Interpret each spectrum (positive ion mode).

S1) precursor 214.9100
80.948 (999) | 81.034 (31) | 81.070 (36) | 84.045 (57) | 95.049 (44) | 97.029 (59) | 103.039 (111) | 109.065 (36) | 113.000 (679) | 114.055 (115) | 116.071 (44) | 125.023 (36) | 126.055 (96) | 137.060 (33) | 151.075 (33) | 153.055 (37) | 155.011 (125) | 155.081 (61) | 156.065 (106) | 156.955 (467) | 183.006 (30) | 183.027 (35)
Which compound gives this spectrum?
No formula scored well. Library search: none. Retention 0.6 min.

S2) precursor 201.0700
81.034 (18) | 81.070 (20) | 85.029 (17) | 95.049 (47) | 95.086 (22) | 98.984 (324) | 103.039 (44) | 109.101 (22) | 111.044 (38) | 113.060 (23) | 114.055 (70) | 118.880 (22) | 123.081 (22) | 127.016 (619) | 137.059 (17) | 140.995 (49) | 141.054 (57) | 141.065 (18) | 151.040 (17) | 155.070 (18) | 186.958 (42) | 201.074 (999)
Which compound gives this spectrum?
Low-mass fragments fit 114.055 C5H8NO2+, 111.044 C6H7O2+, 95.049 C6H7O+. No formula scored well. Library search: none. Retention 0.7 min.

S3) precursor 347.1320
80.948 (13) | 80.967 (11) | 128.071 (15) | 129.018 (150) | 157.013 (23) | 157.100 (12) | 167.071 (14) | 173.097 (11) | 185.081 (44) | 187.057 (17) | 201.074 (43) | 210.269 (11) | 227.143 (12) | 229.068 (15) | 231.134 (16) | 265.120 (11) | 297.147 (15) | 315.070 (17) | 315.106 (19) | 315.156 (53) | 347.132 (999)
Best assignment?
Losses from the precursor: CH4O to 315.106, C6H10O4 to 201.074. Fragment formulas: 201.074 C7H14NaO5+, 185.081 C9H13O4+, 157.013 C6H5O5+, 129.018 C5H5O4+. Tentative composition C13H24NaO9+. Retention 1.7 min.

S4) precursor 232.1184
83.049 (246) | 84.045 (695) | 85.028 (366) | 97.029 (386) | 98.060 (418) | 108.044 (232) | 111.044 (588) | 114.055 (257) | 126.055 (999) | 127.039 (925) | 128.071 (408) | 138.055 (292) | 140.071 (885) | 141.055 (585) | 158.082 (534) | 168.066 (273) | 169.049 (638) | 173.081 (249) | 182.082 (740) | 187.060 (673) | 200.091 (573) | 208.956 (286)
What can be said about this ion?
Losses from the precursor: CH4O to 200.091, C2H7N to 187.060, C3H9NO2 to 141.055. Assigned ions: 182.082 C9H12NO3+, 140.071 C7H10NO2+, 127.039 C6H7O3+, 126.055 C6H8NO2+. Tentative composition C10H18NO5+. Retention 2.3 min.

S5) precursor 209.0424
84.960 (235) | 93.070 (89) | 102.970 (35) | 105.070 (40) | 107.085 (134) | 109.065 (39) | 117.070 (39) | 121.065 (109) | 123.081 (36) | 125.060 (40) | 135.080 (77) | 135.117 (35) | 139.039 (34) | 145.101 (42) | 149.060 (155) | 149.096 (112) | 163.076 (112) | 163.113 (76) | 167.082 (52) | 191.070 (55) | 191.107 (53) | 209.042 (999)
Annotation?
Ion formula C8H10NaO5+; adduct and structure open. Another ion of the same compound would help confirm this. Retention 2.3 min.

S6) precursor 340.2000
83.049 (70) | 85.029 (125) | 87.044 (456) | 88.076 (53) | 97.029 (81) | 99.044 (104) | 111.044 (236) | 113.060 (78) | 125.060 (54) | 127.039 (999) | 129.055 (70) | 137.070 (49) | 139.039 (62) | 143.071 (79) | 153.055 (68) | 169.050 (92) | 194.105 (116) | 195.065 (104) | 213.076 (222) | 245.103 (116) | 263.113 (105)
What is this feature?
Low-mass fragments fit 127.039 C6H7O3+, 113.060 C6H9O2+, 111.044 C6H7O2+, 99.044 C5H7O2+, 97.029 C5H5O2+, 87.044 C4H7O2+, 85.029 C4H5O2+, 83.049 C5H7O+. No formula scored well. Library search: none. Retention 2.6 min.

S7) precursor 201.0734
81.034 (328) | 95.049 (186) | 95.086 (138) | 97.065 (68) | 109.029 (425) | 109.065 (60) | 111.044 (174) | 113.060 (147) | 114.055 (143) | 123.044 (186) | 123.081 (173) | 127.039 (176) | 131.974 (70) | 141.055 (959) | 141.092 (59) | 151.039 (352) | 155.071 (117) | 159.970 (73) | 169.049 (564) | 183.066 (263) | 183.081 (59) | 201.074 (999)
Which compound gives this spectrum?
Tentative composition C7H14NaO5+. Retention 2.7 min.

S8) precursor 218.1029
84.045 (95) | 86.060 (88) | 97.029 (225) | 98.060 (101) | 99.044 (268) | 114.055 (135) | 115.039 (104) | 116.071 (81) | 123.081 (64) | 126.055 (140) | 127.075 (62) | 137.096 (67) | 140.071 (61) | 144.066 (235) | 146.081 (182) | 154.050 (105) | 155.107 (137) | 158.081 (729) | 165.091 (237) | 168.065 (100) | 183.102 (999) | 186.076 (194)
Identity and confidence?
Losses from the precursor: CH4O to 186.076, C2H4O2 to 158.081. Main product ions: 158.081 C7H12NO3+, 144.066 C6H10NO3+, 99.044 C5H7O2+. Ion formula C9H16NO5+; adduct and structure open. Likely class: Carboxylic acids and derivatives. Retention 3.1 min.

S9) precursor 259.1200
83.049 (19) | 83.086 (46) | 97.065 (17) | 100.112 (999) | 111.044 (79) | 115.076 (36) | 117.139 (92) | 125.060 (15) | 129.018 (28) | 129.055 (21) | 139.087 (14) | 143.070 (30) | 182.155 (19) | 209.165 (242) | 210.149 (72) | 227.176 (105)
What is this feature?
Low-mass fragments fit 117.139 C6H17N2+, 111.044 C6H7O2+, 100.112 C6H14N+. No formula scored well. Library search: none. Retention 3.1 min.

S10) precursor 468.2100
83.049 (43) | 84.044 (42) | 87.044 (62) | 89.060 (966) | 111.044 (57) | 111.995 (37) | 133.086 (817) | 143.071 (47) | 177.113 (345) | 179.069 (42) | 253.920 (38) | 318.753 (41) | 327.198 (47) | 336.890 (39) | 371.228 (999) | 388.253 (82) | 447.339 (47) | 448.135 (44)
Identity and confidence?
Tentatively O=S(=O)(O)OCCOCCOCCOCCOCCOCCOCCOCCO (C16H34O12S, [M+NH4]+). Likely class: Organic sulfuric acids and derivatives. Retention 3.2 min.
Ranked candidates for C16H34O12S [M+NH4]+: O=S(=O)(O)OCCOCCOCCOCCOCCOCCOCCOCCO: 65% | something else: 35%

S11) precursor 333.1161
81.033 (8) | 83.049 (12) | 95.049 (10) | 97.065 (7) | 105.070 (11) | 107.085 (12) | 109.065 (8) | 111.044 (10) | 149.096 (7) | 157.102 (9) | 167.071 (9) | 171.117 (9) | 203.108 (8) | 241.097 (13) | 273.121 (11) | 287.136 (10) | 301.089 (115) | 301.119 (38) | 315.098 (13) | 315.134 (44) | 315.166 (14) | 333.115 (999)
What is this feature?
Losses from the precursor: CH4O to 301.089. Low-mass fragments fit 171.117 C13H15+, 167.071 C9H11O3+, 157.102 C12H13+, 111.044 C6H7O2+, 107.085 C8H11+, 105.070 C8H9+, 95.049 C6H7O+, 83.049 C5H7O+. No formula scored well. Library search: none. Retention 3.3 min.

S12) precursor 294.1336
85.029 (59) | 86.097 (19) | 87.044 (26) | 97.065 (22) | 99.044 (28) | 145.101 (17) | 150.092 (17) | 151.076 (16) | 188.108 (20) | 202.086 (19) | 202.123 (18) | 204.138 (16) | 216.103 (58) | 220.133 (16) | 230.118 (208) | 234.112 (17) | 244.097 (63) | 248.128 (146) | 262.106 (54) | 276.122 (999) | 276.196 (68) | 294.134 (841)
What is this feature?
Losses from the precursor: H2O to 276.122, CH2O2 to 248.128, CH2O2 + H2O to 230.118. C15H20NO5+; most likely C15H19NO5 as [M+H]+. No structure assigned. Retention 3.5 min.

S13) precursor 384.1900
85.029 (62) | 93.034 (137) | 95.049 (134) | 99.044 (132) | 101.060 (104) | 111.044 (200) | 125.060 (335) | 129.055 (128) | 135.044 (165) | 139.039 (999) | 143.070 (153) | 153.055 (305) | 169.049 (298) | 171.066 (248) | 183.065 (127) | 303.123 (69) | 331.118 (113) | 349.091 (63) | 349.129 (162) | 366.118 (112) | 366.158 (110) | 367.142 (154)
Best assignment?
Low-mass fragments fit 171.066 C8H11O4+, 153.055 C8H9O3+, 143.070 C7H11O3+, 139.039 C7H7O3+, 125.060 C7H9O2+, 111.044 C6H7O2+, 95.049 C6H7O+, 93.034 C6H5O+. No formula scored well. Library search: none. Retention 3.6 min.

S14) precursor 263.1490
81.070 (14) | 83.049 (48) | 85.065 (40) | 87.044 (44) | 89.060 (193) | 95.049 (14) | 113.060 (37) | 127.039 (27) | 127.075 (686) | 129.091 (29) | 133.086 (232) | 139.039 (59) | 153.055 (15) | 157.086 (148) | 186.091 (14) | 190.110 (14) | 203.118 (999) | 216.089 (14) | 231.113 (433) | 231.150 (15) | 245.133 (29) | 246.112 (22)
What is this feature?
Low-mass fragments fit 157.086 C8H13O3+, 133.086 C6H13O3+, 127.075 C7H11O2+, 89.060 C4H9O2+. Commonly read as 133.086 (polyethylene glycol unit), 89.060 (polyethylene glycol unit), though other structures fit. No formula scored well. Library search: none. Retention 3.7 min.

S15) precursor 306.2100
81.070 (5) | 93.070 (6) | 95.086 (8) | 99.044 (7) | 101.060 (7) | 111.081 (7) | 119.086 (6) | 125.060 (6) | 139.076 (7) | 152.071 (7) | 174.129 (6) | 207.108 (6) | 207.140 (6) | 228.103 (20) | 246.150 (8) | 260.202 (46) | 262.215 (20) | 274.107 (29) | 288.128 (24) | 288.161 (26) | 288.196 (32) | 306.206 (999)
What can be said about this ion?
Low-mass fragments fit 101.060 C5H9O2+, 99.044 C5H7O2+, 95.086 C7H11+, 93.070 C7H9+, 81.070 C6H9+. No formula scored well. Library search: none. Retention 3.8 min.

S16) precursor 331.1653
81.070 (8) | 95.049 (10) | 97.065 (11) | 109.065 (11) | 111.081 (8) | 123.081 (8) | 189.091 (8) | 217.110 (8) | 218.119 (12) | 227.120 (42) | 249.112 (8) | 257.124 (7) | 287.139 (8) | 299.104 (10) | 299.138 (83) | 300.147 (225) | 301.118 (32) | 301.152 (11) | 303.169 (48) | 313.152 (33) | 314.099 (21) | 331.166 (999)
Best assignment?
Losses from the precursor: CO to 303.169. Tentative composition C18H23N2O4+. Another ion of the same compound would help confirm this. Retention 3.8 min.

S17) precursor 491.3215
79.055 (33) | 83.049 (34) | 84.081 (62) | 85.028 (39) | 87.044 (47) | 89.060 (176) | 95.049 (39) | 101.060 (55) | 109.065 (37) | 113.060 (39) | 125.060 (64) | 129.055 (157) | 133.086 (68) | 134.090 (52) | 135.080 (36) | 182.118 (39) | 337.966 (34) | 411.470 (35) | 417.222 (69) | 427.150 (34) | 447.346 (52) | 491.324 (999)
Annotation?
Low-mass fragments fit 133.086 C6H13O3+, 129.055 C6H9O3+, 125.060 C7H9O2+, 113.060 C6H9O2+, 101.060 C5H9O2+, 89.060 C4H9O2+, 87.044 C4H7O2+, 84.081 C5H10N+. Commonly read as 133.086 (polyethylene glycol unit), 89.060 (polyethylene glycol unit), 84.081 (lysine or pipecolate immonium), though other structures fit. No formula scored well. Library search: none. Retention 3.9 min.

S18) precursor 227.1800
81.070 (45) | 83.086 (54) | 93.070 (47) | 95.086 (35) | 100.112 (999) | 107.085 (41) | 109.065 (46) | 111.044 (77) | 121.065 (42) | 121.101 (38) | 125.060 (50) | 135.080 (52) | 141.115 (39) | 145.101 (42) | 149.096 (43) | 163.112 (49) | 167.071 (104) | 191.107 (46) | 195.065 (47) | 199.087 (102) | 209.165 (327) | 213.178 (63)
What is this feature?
Low-mass fragments fit 83.086 C6H11+. No formula scored well. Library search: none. Retention 3.9 min.

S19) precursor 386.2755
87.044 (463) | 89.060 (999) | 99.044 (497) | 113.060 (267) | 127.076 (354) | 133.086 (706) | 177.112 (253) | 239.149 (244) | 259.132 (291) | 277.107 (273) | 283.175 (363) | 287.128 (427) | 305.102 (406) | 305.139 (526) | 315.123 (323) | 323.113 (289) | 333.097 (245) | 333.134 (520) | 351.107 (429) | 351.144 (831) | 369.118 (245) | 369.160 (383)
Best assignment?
Low-mass fragments fit 133.086 C6H13O3+, 127.076 C7H11O2+, 113.060 C6H9O2+, 99.044 C5H7O2+, 89.060 C4H9O2+, 87.044 C4H7O2+. Commonly read as 133.086 (polyethylene glycol unit), 89.060 (polyethylene glycol unit), though other structures fit. No formula scored well. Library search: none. Retention 4.0 min.

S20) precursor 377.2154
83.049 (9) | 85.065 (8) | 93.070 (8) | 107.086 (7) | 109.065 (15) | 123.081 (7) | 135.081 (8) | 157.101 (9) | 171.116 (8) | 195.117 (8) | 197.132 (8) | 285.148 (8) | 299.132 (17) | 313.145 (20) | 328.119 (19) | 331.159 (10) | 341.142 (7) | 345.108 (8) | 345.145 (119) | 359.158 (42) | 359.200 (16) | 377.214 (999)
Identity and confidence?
Tentative composition C16H34NaO8+. Another ion of the same compound would help confirm this. Retention 4.2 min.

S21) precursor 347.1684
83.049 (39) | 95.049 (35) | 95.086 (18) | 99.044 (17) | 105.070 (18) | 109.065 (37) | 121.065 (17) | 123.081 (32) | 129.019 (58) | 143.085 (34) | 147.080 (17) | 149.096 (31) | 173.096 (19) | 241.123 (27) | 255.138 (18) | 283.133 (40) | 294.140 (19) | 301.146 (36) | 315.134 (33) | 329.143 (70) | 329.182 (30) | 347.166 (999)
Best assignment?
Low-mass fragments fit 149.096 C10H13O+, 143.085 C11H11+, 129.019 C5H5O4+, 123.081 C8H11O+, 109.065 C7H9O+, 105.070 C8H9+, 95.049 C6H7O+, 83.049 C5H7O+. No formula scored well. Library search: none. Retention 4.2 min.

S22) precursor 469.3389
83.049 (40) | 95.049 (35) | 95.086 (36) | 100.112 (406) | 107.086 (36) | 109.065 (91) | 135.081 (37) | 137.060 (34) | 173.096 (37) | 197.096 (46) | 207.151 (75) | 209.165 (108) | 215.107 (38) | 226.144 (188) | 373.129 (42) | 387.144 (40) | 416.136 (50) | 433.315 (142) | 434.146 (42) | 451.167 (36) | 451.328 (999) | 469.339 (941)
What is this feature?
Losses from the precursor: H2O to 451.328. Tentative composition C24H45N4O5+. Retention 4.3 min.

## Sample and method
Source given for the study: environmental samples
MS platform: Q Exactive
Material: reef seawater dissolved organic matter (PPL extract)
Setting: coral reef, Moorea
Extract: solid-phase extraction (PPL)
Study: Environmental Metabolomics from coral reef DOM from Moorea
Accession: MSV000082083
